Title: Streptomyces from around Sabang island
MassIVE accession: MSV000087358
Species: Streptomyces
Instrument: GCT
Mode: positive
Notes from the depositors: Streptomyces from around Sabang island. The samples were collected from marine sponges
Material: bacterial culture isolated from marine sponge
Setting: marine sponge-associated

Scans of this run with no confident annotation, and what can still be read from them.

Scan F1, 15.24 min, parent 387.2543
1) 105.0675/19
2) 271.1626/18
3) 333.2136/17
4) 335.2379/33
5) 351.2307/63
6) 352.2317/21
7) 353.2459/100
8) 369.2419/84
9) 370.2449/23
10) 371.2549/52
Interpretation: Neutral losses: H2O to 369.2419, 2 H2O to 351.2307. Best ion formula, uncertain: C24H35O4+.

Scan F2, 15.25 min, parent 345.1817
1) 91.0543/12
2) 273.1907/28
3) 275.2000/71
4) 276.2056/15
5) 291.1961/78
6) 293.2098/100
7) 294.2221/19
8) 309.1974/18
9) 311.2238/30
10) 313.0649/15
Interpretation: Small ions: 91.0543 C7H7+.

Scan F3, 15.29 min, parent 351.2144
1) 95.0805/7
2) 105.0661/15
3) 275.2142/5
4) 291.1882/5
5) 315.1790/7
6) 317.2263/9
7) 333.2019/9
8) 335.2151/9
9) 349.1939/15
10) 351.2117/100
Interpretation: Neutral losses: H2O to 333.2019, H2S to 317.2263.

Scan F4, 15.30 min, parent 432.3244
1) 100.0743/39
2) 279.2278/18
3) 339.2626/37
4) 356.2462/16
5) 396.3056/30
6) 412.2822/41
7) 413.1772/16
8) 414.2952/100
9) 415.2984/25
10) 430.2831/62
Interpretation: Best ion formula, uncertain: C25H42N3O3+. Some main peaks are unassigned, so the spectrum may be mixed.

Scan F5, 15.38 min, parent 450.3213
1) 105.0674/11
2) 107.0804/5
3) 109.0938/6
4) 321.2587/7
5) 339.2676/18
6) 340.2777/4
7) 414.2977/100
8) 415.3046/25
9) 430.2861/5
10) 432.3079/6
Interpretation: Neutral losses: 2 H2O to 414.2977. Formula candidates: C24H45NNaO5+ (score 0.08, explains 63%).

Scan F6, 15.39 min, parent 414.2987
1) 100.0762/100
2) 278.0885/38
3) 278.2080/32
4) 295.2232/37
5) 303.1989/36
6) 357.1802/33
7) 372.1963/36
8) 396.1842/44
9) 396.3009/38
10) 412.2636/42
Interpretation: Unassigned.

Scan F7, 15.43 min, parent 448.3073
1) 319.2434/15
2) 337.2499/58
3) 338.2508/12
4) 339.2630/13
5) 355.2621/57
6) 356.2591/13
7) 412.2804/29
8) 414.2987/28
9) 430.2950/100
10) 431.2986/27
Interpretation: Neutral losses: H2O to 430.2950. The ion is C26H42NO5+. This ion alone may not settle the call.

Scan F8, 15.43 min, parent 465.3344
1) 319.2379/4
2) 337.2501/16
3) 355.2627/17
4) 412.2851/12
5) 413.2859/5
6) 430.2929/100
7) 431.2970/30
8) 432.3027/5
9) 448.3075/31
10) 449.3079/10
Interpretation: Neutral losses: NH3 to 448.3075. Fragments: 448.3075 C26H42NO5+, 412.2851 C26H38NO3+, 337.2501 C19H33N2O3+, 319.2379 C19H31N2O2+. Likely formula C26H41NO5 ([M+NH4]+, ion C26H45N2O5+).

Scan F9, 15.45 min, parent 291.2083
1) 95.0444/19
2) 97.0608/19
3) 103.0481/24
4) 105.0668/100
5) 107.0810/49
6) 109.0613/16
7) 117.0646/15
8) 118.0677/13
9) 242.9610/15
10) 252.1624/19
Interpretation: Best ion formula, uncertain: C17H27N2O2+.

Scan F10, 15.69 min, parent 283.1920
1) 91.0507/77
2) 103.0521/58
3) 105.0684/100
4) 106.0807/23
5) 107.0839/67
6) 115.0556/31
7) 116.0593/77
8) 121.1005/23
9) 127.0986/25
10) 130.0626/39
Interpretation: Best ion formula, uncertain: C16H27O4+. Some main peaks are unassigned, so the spectrum may be mixed.

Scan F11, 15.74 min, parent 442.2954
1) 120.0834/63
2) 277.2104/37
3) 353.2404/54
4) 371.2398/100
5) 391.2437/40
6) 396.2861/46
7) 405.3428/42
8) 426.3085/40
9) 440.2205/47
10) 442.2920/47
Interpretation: No confident match or formula.

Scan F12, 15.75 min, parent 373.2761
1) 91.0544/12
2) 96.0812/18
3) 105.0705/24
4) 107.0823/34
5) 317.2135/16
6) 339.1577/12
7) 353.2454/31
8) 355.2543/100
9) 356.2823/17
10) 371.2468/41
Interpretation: Neutral losses: C4H8 to 317.2135. Best ion formula, uncertain: C24H37O3+. Some main peaks are unassigned, so the spectrum may be mixed.

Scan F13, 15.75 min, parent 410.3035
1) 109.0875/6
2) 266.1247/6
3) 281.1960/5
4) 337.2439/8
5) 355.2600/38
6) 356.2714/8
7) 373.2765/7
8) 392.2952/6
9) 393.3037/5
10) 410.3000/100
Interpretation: Neutral losses: 3 H2O to 356.2714. Formula candidates: C20H45NO5P+ (score 0.26, explains 40%).

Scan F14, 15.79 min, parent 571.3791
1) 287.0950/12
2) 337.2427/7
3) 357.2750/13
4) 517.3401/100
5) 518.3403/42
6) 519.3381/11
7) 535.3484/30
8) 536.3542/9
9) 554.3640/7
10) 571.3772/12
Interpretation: Best ion formula, uncertain: C33H51N2O6+. Likely class: Steroids and steroid derivatives.
Possible structures for C33H50N2O6 [M+H]+ (probability): COc1ccc(NC(C)=O)cc1NC(=O)CCC(C)C1CCC2C3C(O)CC4CC(O)CCC4(C)C3CC(O)C12C: 38%; COc1ccc(OC)c(C=NNC(=O)CCC(C)C2CCC3C4C(O)CC5CC(O)CCC5(C)C4CC(O)C23C)c1: 7%; COc1cccc(C=NNC(=O)CCC(C)C2CCC3C4C(O)CC5CC(O)CCC5(C)C4CC(O)C23C)c1OC: 5%; not listed: 50%

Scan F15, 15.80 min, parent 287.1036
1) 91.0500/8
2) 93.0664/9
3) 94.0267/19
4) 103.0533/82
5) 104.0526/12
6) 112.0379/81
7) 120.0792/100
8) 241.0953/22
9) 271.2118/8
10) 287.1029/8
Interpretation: Best ion formula, uncertain: C15H15N2O4+.

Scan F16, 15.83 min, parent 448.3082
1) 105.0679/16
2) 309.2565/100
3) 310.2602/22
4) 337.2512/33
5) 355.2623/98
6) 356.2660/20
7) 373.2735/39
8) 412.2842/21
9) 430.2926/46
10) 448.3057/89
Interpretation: Neutral losses: 2 H2O to 412.2842, C2H5NO2 to 373.2735.

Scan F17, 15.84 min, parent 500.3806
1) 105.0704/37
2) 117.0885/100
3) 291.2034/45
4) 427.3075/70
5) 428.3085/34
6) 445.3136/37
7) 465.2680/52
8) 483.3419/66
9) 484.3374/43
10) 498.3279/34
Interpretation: Small ions: 105.0704 C8H9+.

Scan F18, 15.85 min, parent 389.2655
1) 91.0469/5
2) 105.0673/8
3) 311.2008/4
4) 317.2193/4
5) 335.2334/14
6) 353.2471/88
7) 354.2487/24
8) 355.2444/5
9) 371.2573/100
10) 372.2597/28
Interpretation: Neutral losses: 3 H2O to 335.2334. Formula candidates: C19H37N2O6+ (score 0.67, explains 59%). If right, neutral C19H36N2O6, [M+H]+.

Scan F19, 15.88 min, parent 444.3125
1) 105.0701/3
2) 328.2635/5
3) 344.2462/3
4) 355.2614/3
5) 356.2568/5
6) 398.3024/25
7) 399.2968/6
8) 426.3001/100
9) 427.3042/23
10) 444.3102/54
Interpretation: Neutral losses: H2O to 426.3001. Formula candidates: C25H43NNaO4+ (score 0.81, explains 79%). If right, neutral C25H43NO4, [M+Na]+.

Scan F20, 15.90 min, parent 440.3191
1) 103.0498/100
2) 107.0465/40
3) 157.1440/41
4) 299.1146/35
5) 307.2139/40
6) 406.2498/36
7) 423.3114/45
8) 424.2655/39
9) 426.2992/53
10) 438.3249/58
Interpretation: Best ion formula, uncertain: C28H42NO3+.

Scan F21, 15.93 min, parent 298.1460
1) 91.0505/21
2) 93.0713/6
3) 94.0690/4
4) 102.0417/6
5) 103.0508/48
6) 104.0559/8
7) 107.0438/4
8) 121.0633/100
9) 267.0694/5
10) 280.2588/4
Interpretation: Best ion formula, uncertain: C18H20NO3+. Some main peaks are unassigned, so the spectrum may be mixed.

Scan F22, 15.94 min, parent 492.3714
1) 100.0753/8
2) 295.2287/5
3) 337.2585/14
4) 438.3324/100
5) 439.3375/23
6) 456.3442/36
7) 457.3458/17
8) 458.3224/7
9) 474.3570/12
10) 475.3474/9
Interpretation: Tentatively CC(CCC(=O)OC1CCNCC1)C1CCC2C3C(O)CC4CC(O)CCC4(C)C3CC(O)C12C (C29H49NO5, [M+H]+). Likely class: Steroids and steroid derivatives.
Possible structures for C29H49NO5 [M+H]+ (probability): CC(CCC(=O)OC1CCNCC1)C1CCC2C3C(O)CC4CC(O)CCC4(C)C3CC(O)C12C: 50%; CC(CCC(=O)N1CCC(O)CC1)C1CCC2C3C(O)CC4CC(O)CCC4(C)C3CC(O)C12C: 5%; CC(CCC(=O)OCC1CCCN1)C1CCC2C3C(O)CC4CC(O)CCC4(C)C3CC(O)C12C: 4%; not listed: 41%

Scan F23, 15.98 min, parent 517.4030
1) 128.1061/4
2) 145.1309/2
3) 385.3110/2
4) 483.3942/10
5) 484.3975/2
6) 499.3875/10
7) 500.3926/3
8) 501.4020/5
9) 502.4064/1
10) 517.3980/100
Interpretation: Main product ions: 499.3875 C31H51N2O3+, 385.3110 C26H41O2+, 128.1061 C7H14NO+. Best ion formula, uncertain: C31H53N2O4+.

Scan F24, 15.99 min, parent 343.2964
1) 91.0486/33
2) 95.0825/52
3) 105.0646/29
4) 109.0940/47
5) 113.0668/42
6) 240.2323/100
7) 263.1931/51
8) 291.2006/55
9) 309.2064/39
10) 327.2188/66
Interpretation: Best ion formula, uncertain: C19H39N2O3+. Some main peaks are unassigned, so the spectrum may be mixed.

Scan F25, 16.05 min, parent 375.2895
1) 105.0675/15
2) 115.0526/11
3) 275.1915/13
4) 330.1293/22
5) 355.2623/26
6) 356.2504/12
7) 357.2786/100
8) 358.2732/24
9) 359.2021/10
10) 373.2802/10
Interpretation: Neutral losses: H2O to 357.2786. Best ion formula, uncertain: C24H39O3+.

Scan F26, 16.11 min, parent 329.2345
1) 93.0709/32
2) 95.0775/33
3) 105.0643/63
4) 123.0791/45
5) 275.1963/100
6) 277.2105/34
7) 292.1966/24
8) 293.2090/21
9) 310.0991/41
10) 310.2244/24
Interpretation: Best ion formula, uncertain: C18H33O5+. Some main peaks are unassigned, so the spectrum may be mixed.

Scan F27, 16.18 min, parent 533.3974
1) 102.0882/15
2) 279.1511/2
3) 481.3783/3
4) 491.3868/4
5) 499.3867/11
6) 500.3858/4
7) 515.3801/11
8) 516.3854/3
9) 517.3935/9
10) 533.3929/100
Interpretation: Neutral losses: C2H2O to 491.3868.

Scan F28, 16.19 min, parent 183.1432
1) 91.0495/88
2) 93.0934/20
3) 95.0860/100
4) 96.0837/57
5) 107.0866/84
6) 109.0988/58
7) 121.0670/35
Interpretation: No confident match or formula.

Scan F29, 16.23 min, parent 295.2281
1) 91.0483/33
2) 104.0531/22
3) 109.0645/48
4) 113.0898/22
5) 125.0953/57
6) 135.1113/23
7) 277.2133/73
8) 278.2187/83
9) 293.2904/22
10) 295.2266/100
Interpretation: Likely formula C18H30O3 ([M+H]+, ion C18H31O3+). Some main peaks are unassigned, so the spectrum may be mixed.

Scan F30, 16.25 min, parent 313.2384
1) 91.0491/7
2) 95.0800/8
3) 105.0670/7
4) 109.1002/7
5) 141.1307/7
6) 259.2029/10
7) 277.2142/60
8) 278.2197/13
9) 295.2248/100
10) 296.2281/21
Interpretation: Best ion formula, uncertain: C18H33O4+. This ion alone may not settle the call.

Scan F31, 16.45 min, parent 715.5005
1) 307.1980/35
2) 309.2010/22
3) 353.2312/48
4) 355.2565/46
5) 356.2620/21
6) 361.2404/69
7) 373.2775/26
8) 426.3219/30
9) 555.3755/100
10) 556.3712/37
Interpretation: Best ion formula, uncertain: C35H67N6O9+.
Possible structures for C35H66N6O9 [M+H]+ (probability): CCCCCCCCCC(=O)N(O)CCCCCNC(=O)CCC(=O)N(O)CCCCCNC(=O)CCC(=O)N(O)CCCCCNC(C)=O: 13%; not listed: 87%

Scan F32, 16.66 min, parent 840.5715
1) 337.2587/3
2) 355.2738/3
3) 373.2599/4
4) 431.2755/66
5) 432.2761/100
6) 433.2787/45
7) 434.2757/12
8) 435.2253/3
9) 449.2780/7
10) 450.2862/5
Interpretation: The ion is C48H80NaO10+. What was isolated is the M+1 isotope of that ion.

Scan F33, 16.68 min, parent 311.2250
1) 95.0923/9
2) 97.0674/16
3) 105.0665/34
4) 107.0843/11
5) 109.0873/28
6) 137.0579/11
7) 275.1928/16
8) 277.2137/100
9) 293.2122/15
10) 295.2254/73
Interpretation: Neutral losses: H2O to 293.2122. Best ion formula, uncertain: C18H31O4+. This spectrum alone may not be enough to confirm it.

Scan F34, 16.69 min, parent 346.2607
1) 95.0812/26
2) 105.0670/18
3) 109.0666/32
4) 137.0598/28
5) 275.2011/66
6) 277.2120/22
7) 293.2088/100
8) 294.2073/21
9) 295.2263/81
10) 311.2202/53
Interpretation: Best ion formula, uncertain: C18H36NO5+.
